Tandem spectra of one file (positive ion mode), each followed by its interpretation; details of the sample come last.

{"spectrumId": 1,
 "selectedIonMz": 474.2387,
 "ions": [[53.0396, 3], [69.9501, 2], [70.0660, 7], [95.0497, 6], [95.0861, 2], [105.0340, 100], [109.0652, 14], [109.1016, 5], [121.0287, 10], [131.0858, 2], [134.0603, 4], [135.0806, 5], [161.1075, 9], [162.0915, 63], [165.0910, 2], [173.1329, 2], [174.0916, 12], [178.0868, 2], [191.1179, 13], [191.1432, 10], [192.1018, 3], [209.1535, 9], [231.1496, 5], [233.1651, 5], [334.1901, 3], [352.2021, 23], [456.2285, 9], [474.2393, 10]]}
C28H32N3O4+; most likely C28H31N3O4 as [M+H]+. No structure assigned. Estimated probability 0.88. CE 27.5.
Assigned peaks: 474.2393 = C28H32N3O4+ precursor | 456.2285 = C28H30N3O3+ (loss of H2O) | 352.2021 = C21H26N3O2+ | 233.1651 = C14H21N2O+ | 231.1496 = C14H19N2O+ | 209.1535 = C13H21O2+ | 191.1432 = C13H19O+ | 191.1179 = C11H15N2O+ | 174.0916 = C11H12NO+ | 162.0915 = C10H12NO+ | 161.1075 = C10H13N2+ | 135.0806 = C9H11O+ | 121.0287 = C7H5O2+ | 109.1016 = C8H13+ | 109.0652 = C7H9O+ | 105.0340 = C7H5O+ | 95.0497 = C6H7O+ | 70.0660 = C4H8N+

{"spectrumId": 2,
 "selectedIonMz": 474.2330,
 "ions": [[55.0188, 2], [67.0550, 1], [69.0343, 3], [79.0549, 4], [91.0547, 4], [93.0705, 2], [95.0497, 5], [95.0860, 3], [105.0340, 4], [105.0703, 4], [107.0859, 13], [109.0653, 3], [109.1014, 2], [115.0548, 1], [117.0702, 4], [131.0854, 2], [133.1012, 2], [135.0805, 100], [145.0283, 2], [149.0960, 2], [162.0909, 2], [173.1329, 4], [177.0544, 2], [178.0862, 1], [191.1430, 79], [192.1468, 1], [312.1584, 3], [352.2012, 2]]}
Candidate ion formulas, none certain: C22H36NO10+ 0.87. The first would be C22H32O10 as [M+NH4]+. If C22H36NO10+: fragment formulas: 191.1430 C13H19O+, 135.0805 C9H11O+, 117.0702 C9H9+, 107.0859 C8H11+, 105.0703 C8H9+, 105.0340 C7H5O+, 95.0497 C6H7O+, 91.0547 C7H7+, 79.0549 C6H7+. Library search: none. CE 27.5.

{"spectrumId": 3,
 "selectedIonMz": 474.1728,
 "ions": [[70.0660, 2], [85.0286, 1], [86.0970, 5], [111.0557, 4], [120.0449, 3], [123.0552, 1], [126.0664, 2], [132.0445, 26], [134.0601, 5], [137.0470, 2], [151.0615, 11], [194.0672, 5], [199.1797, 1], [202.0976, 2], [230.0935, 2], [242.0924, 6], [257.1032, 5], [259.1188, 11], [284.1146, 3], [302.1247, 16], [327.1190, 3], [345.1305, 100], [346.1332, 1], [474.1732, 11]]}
[M+H]+ of C20H23N7O7, probably Folinic acid, Nc1nc(=O)c2c([nH]1)NCC(CNc1ccc(C(=O)NC(CCC(=O)O)C(=O)O)cc1)N2C=O. Estimated probability 0.71. CE 27.5.
Structure candidates for C20H23N7O7 [M+H]+, most likely first: Folinic acid, Nc1nc(=O)c2c([nH]1)NCC(CNc1ccc(C(=O)NC(CCC(=O)O)C(=O)O)cc1)N2C=O 0.71 | not listed 0.29
Assigned peaks: 474.1732 = C20H24N7O7+ precursor | 345.1305 = C15H17N6O4+ | 242.0924 = C13H12N3O2+ | 151.0615 = C6H7N4O+ | 134.0601 = C8H8NO+ | 132.0445 = C8H6NO+ | 111.0557 = C5H7N2O+ | 86.0970 = C5H12N+

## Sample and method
Species named by the depositors: Citrus trifoliata
MS platform: Q Exactive
Study: Reference metabolome of Citrus trifoliata, several tissues, redundant spectra removed
